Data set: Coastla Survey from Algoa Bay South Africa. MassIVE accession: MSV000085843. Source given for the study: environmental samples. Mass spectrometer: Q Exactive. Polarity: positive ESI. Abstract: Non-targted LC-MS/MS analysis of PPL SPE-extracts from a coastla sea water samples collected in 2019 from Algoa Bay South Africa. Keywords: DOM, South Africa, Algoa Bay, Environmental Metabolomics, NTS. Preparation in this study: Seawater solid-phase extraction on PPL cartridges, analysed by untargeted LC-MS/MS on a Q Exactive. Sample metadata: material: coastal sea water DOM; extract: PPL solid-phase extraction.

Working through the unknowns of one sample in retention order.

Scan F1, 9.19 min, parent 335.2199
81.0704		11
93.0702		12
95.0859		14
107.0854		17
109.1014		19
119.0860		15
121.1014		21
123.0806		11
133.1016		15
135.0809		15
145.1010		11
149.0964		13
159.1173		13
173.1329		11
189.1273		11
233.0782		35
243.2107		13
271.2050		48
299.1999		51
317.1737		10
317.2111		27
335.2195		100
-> Precursor loses H2O to 317.2111, 2 H2O to 299.1999, CH2O2 + H2O to 271.2050. Small ions: 145.1010 C11H13+, 123.0806 C8H11O+, 121.1014 C9H13+, 119.0860 C9H11+, 109.1014 C8H13+, 107.0854 C8H11+, 95.0859 C7H11+, 93.0702 C7H9+, 81.0704 C6H9+. No formula scored well. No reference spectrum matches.

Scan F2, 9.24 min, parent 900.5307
85.0289		29 = C4H5O2+
95.0859		18 = C7H11+
97.0288		100 = C5H5O2+
109.1014		14 = C8H13+
115.0392		52 = C5H7O3+
121.1014		11 = C9H13+
127.0389		16 = C6H7O3+
145.0495		14 = C6H9O4+
149.1324		12 = C11H17+
189.1636		15 = C14H21+
191.1792		49 = C14H23+
201.1637		21 = C15H21+
203.1793		35 = C15H23+
205.1948		25 = C15H25+
211.0600		15 = C10H11O5+
229.0703		11 = C10H13O6+
241.0705		10 = C11H13O6+
247.1689		17 = C16H23O2+
259.0807		10 = C11H15O7+
295.1020		20 = C11H19O9+
393.3510		12 = C29H45+
439.3565		68 = C30H47O2+
-> Tentatively CC1(C)CCC2(C(=O)O)CCC3(C)C(=CCC4C5(C)CCC(OC6OCC(O)C(O)C6OC6OCC(O)C(OC7OC(CO)C(O)C(O)C7O)C6O)C(C)(C)C5CCC43C)C2C1 or a related isomer (C46H74O16, [M+NH4]+). Class: Prenol lipids. Estimated probability 0.52.

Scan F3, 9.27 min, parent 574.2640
79.0547		6 = C6H7+
93.0703		8 = C7H9+
107.0858		13 = C8H11+
135.0804		100
157.1014		6 = C12H13+
159.1168		9 = C12H15+
163.0754		12 = C10H11O2+
169.1013		4 = C13H13+
171.1169		11 = C13H15+
187.1115		12 = C13H15O+
189.1274		6 = C13H17O+
197.0965		4
199.1114		10 = C14H15O+
215.1066		41 = C14H15O2+
233.1174		4 = C14H17O3+
243.1013		12 = C15H15O3+
261.1116		7
279.1225		6 = C15H19O5+
475.2102		6
493.2227		9 = C29H33O7+
521.2147		5
539.2269		85 = C30H35O9+
-> Ion C30H40NO10+, likely [M+NH4]+ of C30H36O10; structure open. Estimated probability 0.77.

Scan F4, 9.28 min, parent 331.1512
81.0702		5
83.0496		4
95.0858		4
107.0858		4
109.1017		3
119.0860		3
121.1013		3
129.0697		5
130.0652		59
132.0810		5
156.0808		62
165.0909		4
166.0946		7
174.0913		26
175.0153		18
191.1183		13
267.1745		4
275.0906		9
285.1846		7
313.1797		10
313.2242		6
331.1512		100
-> Ion formula probably C17H24NaO5+. A better scan would help confirm this. Some main peaks are unassigned, so the spectrum may be mixed.

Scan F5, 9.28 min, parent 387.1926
83.0497		16 = C5H7O+
101.0600		6 = C5H9O2+
175.0153		74
227.0464		5 = C12H7N2O3+
231.0779		11
275.0675		17 = C13H11N2O5+
331.1301		100 = C17H19N2O5+
387.1916		10 = precursor
-> Ion formula probably C21H27N2O5+. Estimated probability 0.75.

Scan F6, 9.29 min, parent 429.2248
81.0703		3
93.0704		4 = C7H9+
107.0861		7 = C8H11+
109.1014		4 = C8H13+
119.0855		4 = C9H11+
121.1012		5 = C9H13+
133.1013		5
135.0805		3
147.1166		5 = C11H15+
149.0963		3
157.1013		4 = C12H13+
159.1167		4 = C12H15+
161.1327		3
171.1166		3
175.1483		3
185.1321		4 = C14H17+
187.1114		3
273.1466		15 = C15H22NaO3+
369.2034		90 = C21H30NaO4+
393.2036		3
411.2123		4
429.2237		100 = precursor
-> Ion formula probably C23H34NaO6+. A better scan would help confirm this. Estimated probability 0.82.

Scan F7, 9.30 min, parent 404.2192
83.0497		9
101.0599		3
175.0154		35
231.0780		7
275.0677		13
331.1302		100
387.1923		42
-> Likely metal adduct ion. Estimated probability 0.57.

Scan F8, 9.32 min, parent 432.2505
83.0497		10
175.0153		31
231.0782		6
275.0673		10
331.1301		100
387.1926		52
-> Small ions: 83.0497 C5H7O+. Candidate ion formulas, none certain: C21H39NO6P+ (score 0.42, explains 86%). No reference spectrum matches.

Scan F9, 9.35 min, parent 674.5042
95.0861		4
99.0809		5 = C6H11O+
101.0964		4 = C6H13O+
115.0757		13 = C6H11O2+
117.0912		100 = C6H13O2+
126.9197		3
135.0807		5
173.0977		4
175.1329		37 = C9H19O3+
233.1749		13 = C12H25O4+
282.3159		3
291.2167		4
311.8694		4
465.0914		4
-> [M+NH4]+ of C33H68O12, probably PPG (11), CC(O)COC(C)COC(C)COC(C)COC(C)COC(C)COC(C)COC(C)COC(C)COC(C)COC(C)CO. Class: Organooxygen compounds. Estimated probability 0.70.
Possible structures for C33H68O12 [M+NH4]+ (probability): PPG (11), CC(O)COC(C)COC(C)COC(C)COC(C)COC(C)COC(C)COC(C)COC(C)COC(C)COC(C)CO: 70%; other: 30%

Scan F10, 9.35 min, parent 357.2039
81.0703		4 = C6H9+
93.0701		4 = C7H9+
95.0860		6 = C7H11+
105.0701		4 = C8H9+
107.0858		6 = C8H11+
109.1013		3 = C8H13+
119.0857		4 = C9H11+
121.1014		4 = C9H13+
133.1012		4
145.1011		4 = C11H13+
159.1166		3 = C12H15+
161.0960		3
171.1163		3 = C13H15+
241.1578		3
297.1852		3 = C20H25O2+
311.1655		3
311.2009		7
316.1590		10
339.1584		6
339.1948		14 = C20H28NaO3+
339.2361		6
357.2040		100 = precursor
-> Ion formula probably C20H30NaO4+. Another ion of the same compound would help confirm this. Estimated probability 0.75.

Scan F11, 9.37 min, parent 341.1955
113.0236		36 = C5H5O3+
115.0392		4 = C5H7O3+
127.0390		19 = C6H7O3+
141.0910		24 = C8H13O2+
145.0495		8 = C6H9O4+
151.0389		6 = C8H7O3+
153.0909		70 = C9H13O2+
165.0911		6 = C10H13O2+
179.0338		35 = C9H7O4+
193.0858		11 = C11H13O3+
197.0446		9 = C9H9O5+
197.1532		8 = C12H21O2+
207.1015		78 = C12H15O3+
209.1536		10 = C13H21O2+
211.0602		5 = C10H11O5+
225.1110		5
235.0964		100
239.1270		4
253.1068		82 = C13H17O5+
267.1225		83 = C14H19O5+
285.1329		38 = C14H21O6+
309.1702		10 = C17H25O5+
-> Composition C18H29O6+; not identified further. Estimated probability 0.91.

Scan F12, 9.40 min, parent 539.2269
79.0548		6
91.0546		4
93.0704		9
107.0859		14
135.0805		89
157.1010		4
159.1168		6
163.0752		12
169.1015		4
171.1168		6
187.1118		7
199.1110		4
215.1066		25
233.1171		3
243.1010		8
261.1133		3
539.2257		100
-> Candidate ion formulas, none certain: C30H35O9+ (score 0.82, explains 91%). Under C30H35O9+: assigned ions: 215.1066 C14H15O2+, 187.1118 C13H15O+, 171.1168 C13H15+, 169.1015 C13H13+, 163.0752 C10H11O2+, 159.1168 C12H15+, 107.0859 C8H11+, 93.0704 C7H9+, 91.0546 C7H7+, 79.0548 C6H7+. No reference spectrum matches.

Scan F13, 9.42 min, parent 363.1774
81.0705		3 = C6H9+
83.0497		17 = C5H7O+
93.0704		3 = C7H9+
95.0861		5 = C7H11+
107.0859		4 = C8H11+
109.1015		4 = C8H13+
119.0857		3 = C9H11+
121.1015		3 = C9H13+
157.1015		3 = C12H13+
161.0966		3
175.0755		3 = C11H11O2+
199.1122		5 = C14H15O+
209.1148		9 = C10H18NaO3+
212.0836		5
227.1066		11 = C15H15O2+
245.1175		7 = C15H17O3+
307.1165		3 = C14H20NaO6+
327.1947		4
327.2328		3
345.2060		4
345.2401		3
363.1781		100 = precursor
-> Ion C18H28NaO6+, likely [M+Na]+ of C18H28O6; structure open. Another ion of the same compound would help confirm this. Estimated probability 0.78.

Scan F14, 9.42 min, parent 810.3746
87.0445		18 = C4H7O2+
155.0702		100 = C8H11O3+
173.0813		11 = C8H13O4+
191.0917		4 = C8H15O5+
241.1069		15 = C12H17O5+
259.1174		15 = C12H19O6+
277.1279		3
345.1542		13 = C16H25O8+
431.1902		5
-> [M+NH4]+ of C36H56O19, probably CC(O)CC(=O)OC(C)CC(=O)OC(C)CC(=O)OC(C)CC(=O)OC(C)CC(=O)OC(C)CC(=O)OC(C)CC(=O)OC(C)CC(=O)OC(C)CC(=O)O. Class: Carboxylic acids and derivatives. Estimated probability 0.75.
Possible structures for C36H56O19 [M+NH4]+ (probability): CC(O)CC(=O)OC(C)CC(=O)OC(C)CC(=O)OC(C)CC(=O)OC(C)CC(=O)OC(C)CC(=O)OC(C)CC(=O)OC(C)CC(=O)OC(C)CC(=O)O: 75%; other: 25%

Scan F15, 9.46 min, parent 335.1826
81.0704		5 = C6H9+
93.0704		3 = C7H9+
95.0860		4 = C7H11+
105.0702		3 = C8H9+
107.0857		4 = C8H11+
109.1016		3 = C8H13+
119.0857		3 = C9H11+
121.1014		3 = C9H13+
133.1013		4
137.0965		2 = C9H13O+
145.1018		2 = C11H13+
147.1173		2 = C11H15+
161.0945		3
191.1071		2 = C12H15O2+
191.1434		2 = C13H19O+
205.0841		2 = C10H14NaO3+
220.1073		4
261.1850		10 = C17H25O2+
303.1572		2 = C16H24NaO4+
317.1729		18 = C17H26NaO4+
317.2108		6
335.1829		100 = precursor
-> Ion formula probably C17H28NaO5+. A better scan would help confirm this. Estimated probability 0.85.

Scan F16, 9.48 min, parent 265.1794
81.0704		8 = C6H9+
95.0860		13 = C7H11+
109.0651		9 = C7H9O+
121.1014		13 = C9H13+
139.1118		9 = C9H15O+
145.1012		8 = C11H13+
149.0961		11 = C10H13O+
151.0753		12 = C9H11O2+
153.0546		32 = C8H9O3+
163.1116		8 = C11H15O+
167.1066		23 = C10H15O2+
169.0859		24 = C9H13O3+
175.1479		15 = C13H19+
189.1273		21 = C13H17O+
195.1014		14 = C11H15O3+
207.1379		35 = C13H19O2+
208.0882		31
209.1167		11 = C12H17O3+
222.1038		66
237.1273		100
247.1689		32 = C16H23O2+
265.1795		90 = precursor
-> Composition C16H25O3+; not identified further. Estimated probability 0.99.

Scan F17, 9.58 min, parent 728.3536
107.0495		12 = C7H7O+
135.0805		100
147.0807		4 = C10H11O+
156.0649		4
161.0959		8
173.0961		26 = C12H13O+
234.1123		76 = C13H16NO3+
250.1075		4 = C13H16NO4+
290.1386		10 = C16H20NO4+
384.1808		11 = C22H26NO5+
483.2128		18 = C26H31N2O7+
577.2542		18 = C32H37N2O8+
617.2855		11 = C35H41N2O8+
-> Ion C41H50N3O9+, likely [M+NH4]+ of C41H46N2O9; structure open. Class: Benzene and substituted derivatives. Estimated probability 0.90.

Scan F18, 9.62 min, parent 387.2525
95.0859		43 = C7H11+
97.0651		24 = C6H9O+
107.0859		20 = C8H11+
109.1014		23 = C8H13+
111.0808		18 = C7H11O+
119.0857		21 = C9H11+
123.0805		21 = C8H11O+
135.0803		29
137.0961		37 = C9H13O+
145.1014		15 = C11H13+
149.0962		15 = C10H13O+
151.1118		36 = C10H15O+
187.1480		54 = C14H19+
189.1274		17 = C13H17O+
203.1431		71 = C14H19O+
205.1587		18 = C14H21O+
305.2258		15
323.2364		54 = C23H31O+
341.2473		50 = C23H33O2+
343.2618		22
369.2429		36 = C24H33O3+
387.2538		100 = precursor
-> Ion C24H35O4+, likely [M+H]+ of C24H34O4; structure open. Class: Steroids and steroid derivatives. Estimated probability 0.80.

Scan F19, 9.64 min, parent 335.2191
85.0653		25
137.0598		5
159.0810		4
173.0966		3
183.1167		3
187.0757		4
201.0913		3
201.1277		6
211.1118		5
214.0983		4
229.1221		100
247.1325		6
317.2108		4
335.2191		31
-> Small ions: 85.0653 C5H9O+. No formula scored well. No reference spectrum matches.

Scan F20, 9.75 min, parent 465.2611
79.0549		5 = C6H7+
81.0705		15 = C6H9+
83.0861		12 = C6H11+
93.0703		8 = C7H9+
95.0860		17 = C7H11+
97.0653		3
97.1017		8 = C7H13+
98.9846		18 = H4O4P+
107.0858		6 = C8H11+
109.1015		8 = C8H13+
111.1173		3
121.1013		14 = C9H13+
123.1170		6 = C9H15+
135.1167		10 = C10H15+
136.9998		5 = C3H6O4P+
149.1326		5 = C11H17+
155.0103		47 = C3H8O5P+
211.0368		3
237.2211		8 = C16H29O+
311.2578		100 = C19H35O3+
447.2512		14 = C22H40O7P+
-> Tentatively the lipid LPG 16:1 (C22H43O9P, [M+H-H2O]+). Estimated probability 0.58.

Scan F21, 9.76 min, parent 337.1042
81.0701		28 = C6H9+
93.0702		25 = C7H9+
95.0860		35 = C7H11+
97.1013		17 = C7H13+
105.0701		16 = C8H9+
107.0858		35 = C8H11+
109.1013		27 = C8H13+
119.0856		22 = C9H11+
121.1010		20 = C9H13+
125.0959		17 = C8H13O+
133.1010		30
137.0957		19 = C9H13O+
145.1008		25 = C11H13+
147.1168		17 = C11H15+
159.1169		21 = C12H15+
161.1327		16
163.1115		20 = C11H15O+
189.1638		34
218.1253		18
301.2158		29
319.2263		100
337.1049		98 = precursor
-> Ion formula probably C18H18NaO5+. Estimated probability 0.61.

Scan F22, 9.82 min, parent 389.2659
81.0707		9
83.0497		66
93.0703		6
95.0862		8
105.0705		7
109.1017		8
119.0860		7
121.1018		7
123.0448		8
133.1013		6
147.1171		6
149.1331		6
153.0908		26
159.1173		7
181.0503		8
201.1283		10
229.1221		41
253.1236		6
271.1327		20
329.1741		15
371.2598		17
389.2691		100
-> Small ions: 159.1173 C12H15+, 149.1331 C11H17+, 147.1171 C11H15+, 123.0448 C7H7O2+, 121.1018 C9H13+, 119.0860 C9H11+, 109.1017 C8H13+, 105.0705 C8H9+, 95.0862 C7H11+, 93.0703 C7H9+, 83.0497 C5H7O+. No formula scored well. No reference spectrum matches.
